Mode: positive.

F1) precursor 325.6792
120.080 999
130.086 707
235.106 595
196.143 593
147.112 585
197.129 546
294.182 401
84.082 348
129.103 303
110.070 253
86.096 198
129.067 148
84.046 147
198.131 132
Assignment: Small ions: 120.080 C8H10N+, 86.096 C5H12N+, 84.082 C5H10N+. Possible markers: 120.080 (phenylalanine immonium), 86.096 (leucine or isoleucine immonium), 84.082 (lysine or pipecolate immonium). Retention 195 s.

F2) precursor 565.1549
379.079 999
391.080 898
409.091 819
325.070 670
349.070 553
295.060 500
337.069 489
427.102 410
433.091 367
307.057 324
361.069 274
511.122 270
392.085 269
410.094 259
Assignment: Ion formula C26H29O14+; adduct and structure open. Retention 203 s.

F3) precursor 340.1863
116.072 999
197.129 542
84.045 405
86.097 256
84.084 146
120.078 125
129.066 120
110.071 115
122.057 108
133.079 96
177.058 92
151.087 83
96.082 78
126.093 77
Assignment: Ion C16H26N3O5+, likely [M+H]+ of C16H25N3O5; structure open. Retention 204 s.
Chance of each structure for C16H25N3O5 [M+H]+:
  CCC(C)C(NC(=O)C1CCC(=O)N1)C(=O)N1CCCC1C(=O)O 15%
  CC(C)CC(NC(=O)C1CCC(=O)N1)C(=O)N1CCCC1C(=O)O 14%
  something else 71%
Annotated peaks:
  197.129 C10H17N2O2+
  151.087 C8H11N2O+
  129.066 C5H9N2O2+
  110.071 C5H8N3+
  96.082 C6H10N+
  86.097 C5H12N+
  84.045 C4H6NO+

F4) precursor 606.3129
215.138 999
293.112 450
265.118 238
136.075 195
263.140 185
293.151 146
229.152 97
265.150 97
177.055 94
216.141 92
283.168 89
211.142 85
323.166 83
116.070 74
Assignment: Ion C29H44N5O9+, likely [M+H]+ of C29H43N5O9; structure open. A better scan would help confirm this. Retention 212 s.
Chance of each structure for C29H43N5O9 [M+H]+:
  CC(C)C(NC(=O)C1CCCN1C(=O)C(NC(=O)C(CCC(=O)O)NC(=O)C(N)Cc1ccc(O)cc1)C(C)C)C(=O)O (in silico) 16%
  something else 84%
Annotated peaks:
  293.112 C14H17N2O5+
  283.168 C19H23O2+
  265.150 C9H21N4O5+
  265.118 C13H17N2O4+
  263.140 C14H19N2O3+
  215.138 C10H19N2O3+
  177.055 C10H9O3+
  136.075 C8H10NO+
  116.070 C5H10NO2+

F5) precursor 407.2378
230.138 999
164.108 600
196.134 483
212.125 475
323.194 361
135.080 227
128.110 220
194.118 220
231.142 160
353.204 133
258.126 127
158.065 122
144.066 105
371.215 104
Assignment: Precursor loses 2 H2O to 371.215, 3 H2O to 353.204. Small ions: 164.108 C10H14NO+, 144.066 C6H10NO3+. Retention 188 s.

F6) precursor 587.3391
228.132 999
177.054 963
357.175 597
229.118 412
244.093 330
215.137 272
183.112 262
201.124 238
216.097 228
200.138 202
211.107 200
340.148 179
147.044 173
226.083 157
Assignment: Ion formula probably C26H47N6O9+. Retention 211 s.
Annotated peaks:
  357.175 C15H25N4O6+
  244.093 C9H14N3O5+
  216.097 C8H14N3O4+
  211.107 C10H15N2O3+
  201.124 C9H17N2O3+
  183.112 C9H15N2O2+
  177.054 C10H9O3+
  147.044 C9H7O2+

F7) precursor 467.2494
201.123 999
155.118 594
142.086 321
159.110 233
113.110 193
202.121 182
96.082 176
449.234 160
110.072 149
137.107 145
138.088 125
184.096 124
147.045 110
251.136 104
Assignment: Small ions: 155.118 C8H15N2O+, 137.107 C8H13N2+. Retention 182 s.

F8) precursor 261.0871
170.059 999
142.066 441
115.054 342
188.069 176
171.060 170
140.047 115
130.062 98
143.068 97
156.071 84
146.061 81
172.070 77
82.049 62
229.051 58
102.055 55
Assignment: Tentatively O=C(O)C1Cc2c([nH]c3ccccc23)C(C(=O)O)N1 (C13H12N2O4, [M+H]+). Retention 173 s.
Chance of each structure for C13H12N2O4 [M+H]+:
  O=C(O)C1Cc2c([nH]c3ccccc23)C(C(=O)O)N1 55%
  something else 45%
Annotated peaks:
  170.059 C11H8NO+ (C2H5NO3 lost)
  142.066 C10H8N+
  140.047 C7H8O3+•
  115.054 C9H7+
  102.055 C4H8NO2+

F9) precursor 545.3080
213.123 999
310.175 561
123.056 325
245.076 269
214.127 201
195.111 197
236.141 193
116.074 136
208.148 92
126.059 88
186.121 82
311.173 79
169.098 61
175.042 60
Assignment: Ion C27H41N6O6+, likely [M+H]+ of C27H40N6O6; structure open. Retention 194 s.
Annotated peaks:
  310.175 C15H24N3O4+
  236.141 C14H20O3+•
  213.123 C10H17N2O3+
  169.098 C8H13N2O2+
  123.056 C6H7N2O+

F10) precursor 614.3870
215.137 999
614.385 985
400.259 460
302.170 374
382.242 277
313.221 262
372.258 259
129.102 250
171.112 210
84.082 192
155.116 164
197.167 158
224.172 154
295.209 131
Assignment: Ion formula probably C28H52N7O8+. Retention 185 s.
Annotated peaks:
  614.385 C28H52N7O8+ (precursor)
  224.172 C7H22N5O3+
  171.112 C8H15N2O2+
  129.102 C6H13N2O+

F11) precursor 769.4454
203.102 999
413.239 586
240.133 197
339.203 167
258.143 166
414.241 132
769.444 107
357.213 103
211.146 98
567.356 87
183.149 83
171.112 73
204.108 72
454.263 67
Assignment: Ion formula probably C35H61N8O11+. Retention 208 s.
Annotated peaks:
  769.444 C35H61N8O11+ (precursor)
  240.133 C11H18N3O3+
  183.149 C10H19N2O+
  171.112 C8H15N2O2+

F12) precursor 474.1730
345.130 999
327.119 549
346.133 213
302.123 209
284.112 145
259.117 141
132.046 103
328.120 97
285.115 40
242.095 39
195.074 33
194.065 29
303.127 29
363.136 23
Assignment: [M+H]+ of C20H23N7O7, probably Folinic acid, Nc1nc(=O)c2c([nH]1)NCC(CNc1ccc(C(=O)NC(CCC(=O)O)C(=O)O)cc1)N2C=O. Retention 156 s.
Chance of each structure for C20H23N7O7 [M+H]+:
  Folinic acid, Nc1nc(=O)c2c([nH]1)NCC(CNc1ccc(C(=O)NC(CCC(=O)O)C(=O)O)cc1)N2C=O 74%
  CN1C(=O)c2nc(N)nc(=O)n2CC1CNc1ccc(C(=O)NC(CCC(=O)O)C(=O)O)cc1 5%
  10-Formyltetrahydrofolate, Nc1nc2c(c(=O)[nH]1)NC(CN(C=O)c1ccc(C(=O)NC(CCC(=O)O)C(=O)O)cc1)CN2 3%
  something else 18%
Annotated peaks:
  345.130 C15H17N6O4+

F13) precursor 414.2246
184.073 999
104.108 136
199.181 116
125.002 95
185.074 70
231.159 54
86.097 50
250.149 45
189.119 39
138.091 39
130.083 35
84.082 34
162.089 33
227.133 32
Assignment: Tentatively the lipid LPC 9:0;O (C17H36NO8P, [M+H]+). A better scan would help confirm this. Retention 201 s.
Annotated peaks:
  231.159 C12H23O4+
  184.073 C5H15NO4P+
  104.108 C5H14NO+
  86.097 C5H12N+

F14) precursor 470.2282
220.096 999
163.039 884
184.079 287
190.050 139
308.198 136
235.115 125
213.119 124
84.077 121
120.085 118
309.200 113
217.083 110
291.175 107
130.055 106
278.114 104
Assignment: [M+H]+ of C25H31N3O6; probably Di-caffeoyl-spermidine, O=C(C=Cc1ccc(O)c(O)c1)NCCCCNCCCNC(=O)C=Cc1ccc(O)c(O)c1 or a near isomer. Retention 206 s.
Chance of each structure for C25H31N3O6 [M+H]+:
  Di-caffeoyl-spermidine, O=C(C=Cc1ccc(O)c(O)c1)NCCCCNCCCNC(=O)C=Cc1ccc(O)c(O)c1 34%
  NCCCCN(CCCNC(=O)C=Cc1ccc(O)c(O)c1)C(=O)C=Cc1ccc(O)c(O)c1 6%
  NCCCCNCCCN(C(=O)C=Cc1ccc(O)c(O)c1)C(=O)C=Cc1ccc(O)c(O)c1 3%
  something else 57%
Annotated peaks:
  291.175 C21H23O+
  278.114 C13H16N3O4+
  220.096 C12H14NO3+
  217.083 C11H11N3O2+•
  190.050 C10H8NO3+
  163.039 C9H7O3+

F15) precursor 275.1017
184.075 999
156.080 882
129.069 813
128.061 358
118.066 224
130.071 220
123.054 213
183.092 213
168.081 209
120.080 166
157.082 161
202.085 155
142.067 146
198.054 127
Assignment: Formula candidates: C14H15N2O4+ (73% of fragment height). Top candidate: [M+H]+ of C14H14N2O4. Assuming C14H15N2O4+: main product ions: 202.085 C12H12NO2+, 198.054 C12H8NO2+, 184.075 C12H10NO+, 183.092 C12H11N2+, 168.081 C12H10N+, 156.080 C11H10N+, 129.069 C10H9+, 123.054 C6H7N2O+, 120.080 C8H10N+. Retention 193 s.

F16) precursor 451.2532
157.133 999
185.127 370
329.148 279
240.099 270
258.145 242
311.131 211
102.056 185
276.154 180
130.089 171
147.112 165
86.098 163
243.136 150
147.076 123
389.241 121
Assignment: Ion formula probably C20H36N4NaO6+. This ion alone may not settle the call. Retention 192 s.
Annotated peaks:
  311.131 C11H20N4NaO5+
  185.127 C9H17N2O2+
  157.133 C8H17N2O+
  147.112 C6H15N2O2+
  147.076 C5H11N2O3+

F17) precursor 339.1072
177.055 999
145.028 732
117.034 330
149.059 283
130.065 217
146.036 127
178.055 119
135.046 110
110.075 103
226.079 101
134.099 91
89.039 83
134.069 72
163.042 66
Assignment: Ion C16H19O8+, likely [M+H]+ of C16H18O8; structure open. Retention 177 s.
Annotated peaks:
  177.055 C10H9O3+
  149.059 C9H9O2+
  146.036 C9H6O2+•
  145.028 C9H5O2+
  117.034 C8H5O+
  89.039 C7H5+

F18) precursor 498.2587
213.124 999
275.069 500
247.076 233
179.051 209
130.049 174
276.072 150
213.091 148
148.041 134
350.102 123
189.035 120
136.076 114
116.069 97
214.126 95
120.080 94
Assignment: Small ions: 130.049 C5H8NO3+, 120.080 C8H10N+. Retention 199 s.

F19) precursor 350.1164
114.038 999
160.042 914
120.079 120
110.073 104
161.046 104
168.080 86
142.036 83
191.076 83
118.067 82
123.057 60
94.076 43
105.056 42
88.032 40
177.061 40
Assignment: Ion C16H20N3O4S+, likely [M+H]+ of C16H19N3O4S; structure open. Retention 195 s.
Chance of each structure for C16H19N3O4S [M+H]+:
  Ampicillin, CC1(C)SC2C(NC(=O)C(N)c3ccccc3)C(=O)N2C1C(=O)O 30%
  CC1(C)SC(C2NC(=O)C(c3ccccc3)NC2=O)NC1C(=O)O 13%
  something else 57%
Annotated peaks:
  160.042 C6H10NO2S+
  123.057 C3H11N2OS+
  118.067 C5H12NS+
  114.038 C5H8NS+

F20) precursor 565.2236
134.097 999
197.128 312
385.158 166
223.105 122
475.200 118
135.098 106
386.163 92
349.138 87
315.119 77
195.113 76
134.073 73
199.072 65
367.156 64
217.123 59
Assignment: Precursor loses C6H12O6 to 385.158. Small ions: 134.097 C9H12N+. Retention 160 s.

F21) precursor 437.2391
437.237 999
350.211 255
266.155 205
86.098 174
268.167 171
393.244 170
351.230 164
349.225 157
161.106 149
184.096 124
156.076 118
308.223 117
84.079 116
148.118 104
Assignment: Not annotated. Retention 167 s.

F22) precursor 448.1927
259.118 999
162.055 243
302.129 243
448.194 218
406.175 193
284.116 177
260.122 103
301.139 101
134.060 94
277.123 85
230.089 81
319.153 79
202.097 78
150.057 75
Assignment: Tentatively NC1=NC2NCC(CNc3ccc(C(=O)NC(CCC(=O)O)C(=O)O)cc3)NC2C(=O)N1 (C19H25N7O6, [M+H]+). A better scan would help confirm this. Retention 174 s.
Chance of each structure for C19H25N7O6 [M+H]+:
  NC1=NC2NCC(CNc3ccc(C(=O)NC(CCC(=O)O)C(=O)O)cc3)NC2C(=O)N1 53%
  something else 47%
Annotated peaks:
  448.194 C19H26N7O6+ (precursor)
  302.129 C17H14N6+•
  284.116 C16H16N2O3+•
  202.097 C11H12N3O+
  162.055 C9H8NO2+
  134.060 C8H8NO+

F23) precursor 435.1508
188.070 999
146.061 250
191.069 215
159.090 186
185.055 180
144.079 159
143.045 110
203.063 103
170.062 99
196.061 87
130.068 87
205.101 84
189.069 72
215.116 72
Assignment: Ion formula probably C19H23N4O8+. Retention 183 s.
Chance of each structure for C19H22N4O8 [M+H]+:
  NC(CC(=O)O)C(=O)NC(CC(=O)O)C(=O)NC(Cc1c[nH]c2ccccc12)C(=O)O 39%
  something else 61%
Annotated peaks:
  215.116 C13H15N2O+
  205.101 C16H13+
  196.061 C9H10NO4+
  189.069 C15H9+
  188.070 C11H10NO2+
  185.055 C7H9N2O4+
  159.090 C10H11N2+
  146.061 C9H8NO+
  143.045 C5H7N2O3+

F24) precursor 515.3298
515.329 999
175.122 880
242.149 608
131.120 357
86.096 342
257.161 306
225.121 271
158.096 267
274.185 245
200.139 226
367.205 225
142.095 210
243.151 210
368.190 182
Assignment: Small ions: 158.096 C11H12N+, 86.096 C5H12N+. Possible markers: 86.096 (leucine or isoleucine immonium). Retention 159 s.

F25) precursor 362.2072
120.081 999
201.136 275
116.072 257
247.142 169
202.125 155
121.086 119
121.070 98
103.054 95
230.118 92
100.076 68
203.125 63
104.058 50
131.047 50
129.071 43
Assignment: Tentatively Val-Phe-Pro, CC(C)C(N)C(=O)NC(Cc1ccccc1)C(=O)N1CCCC1C(=O)O or a related isomer (C19H27N3O4, [M+H]+). Likely class: Carboxylic acids and derivatives. Retention 204 s.
Chance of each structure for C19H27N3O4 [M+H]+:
  Val-Phe-Pro, CC(C)C(N)C(=O)NC(Cc1ccccc1)C(=O)N1CCCC1C(=O)O 7%
  Phe-Val-Pro, CC(C)C(NC(=O)C(N)Cc1ccccc1)C(=O)N1CCCC1C(=O)O 5%
  something else 88%
Annotated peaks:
  247.142 C14H19N2O2+
  230.118 C14H16NO2+
  120.081 C8H10N+
  116.072 C5H10NO2+
  103.054 C8H7+
  100.076 C5H10NO+

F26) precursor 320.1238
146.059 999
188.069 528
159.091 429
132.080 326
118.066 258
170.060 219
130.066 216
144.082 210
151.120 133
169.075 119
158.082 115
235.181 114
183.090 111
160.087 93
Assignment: Tentatively O=C(CCC(=O)NC(Cc1c[nH]c2ccccc12)C(=O)O)NO or a related isomer (C15H17N3O5, [M+H]+). Retention 177 s.
Annotated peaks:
  188.069 C11H10NO2+
  183.090 C9H13NO3+•
  170.060 C11H8NO+
  169.075 C11H9N2+
  160.087 C9H10N3+
  159.091 C10H11N2+
  158.082 C10H10N2+•
  146.059 C9H8NO+
  144.082 C10H10N+
  132.080 C9H10N+
  118.066 C8H8N+

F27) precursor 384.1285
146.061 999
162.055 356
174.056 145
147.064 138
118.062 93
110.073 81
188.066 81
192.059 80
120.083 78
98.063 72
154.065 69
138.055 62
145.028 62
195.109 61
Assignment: Ion formula probably C17H22NO9+. A better scan would help confirm this. Retention 192 s.
Annotated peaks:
  162.055 C9H8NO2+
  154.065 C11H8N+
  146.061 C9H8NO+
  145.028 C9H5O2+
  138.055 C7H8NO2+

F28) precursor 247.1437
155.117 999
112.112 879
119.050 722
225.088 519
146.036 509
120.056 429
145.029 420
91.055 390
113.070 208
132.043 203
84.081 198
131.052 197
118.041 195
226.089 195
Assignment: Ion formula probably C14H19N2O2+. Retention 202 s.
Annotated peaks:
  155.117 C8H15N2O+ (C6H4O lost)
  146.036 C9H6O2+•
  145.029 C9H5O2+
  120.056 C8H8O+•
  118.041 C8H6O+•
  113.070 C5H9N2O+
  112.112 C7H14N+
  91.055 C7H7+
  84.081 C5H10N+

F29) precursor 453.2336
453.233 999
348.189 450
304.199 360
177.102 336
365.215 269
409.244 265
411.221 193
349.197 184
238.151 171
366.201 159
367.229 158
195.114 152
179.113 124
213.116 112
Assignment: Precursor loses C2H2O to 411.221, CO2 to 409.244. Retention 175 s.

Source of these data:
Organism: Mus musculus
Mass spectrometer: maXis
Preparation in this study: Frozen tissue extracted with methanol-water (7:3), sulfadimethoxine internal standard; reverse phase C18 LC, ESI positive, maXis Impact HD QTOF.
Run details: material: caecum; method: C18 reverse phase, ESI positive, maXis Impact HD; extract: methanol-water (7:3); treatment: vehicle gavage; background: antibiotic treated (ampicillin, vancomycin, neomycin, metronidazole); health: healthy
Data set: Antibiotic Mice All Tissue
Tags: Antibiotics, Bile Acids, Mice tissue
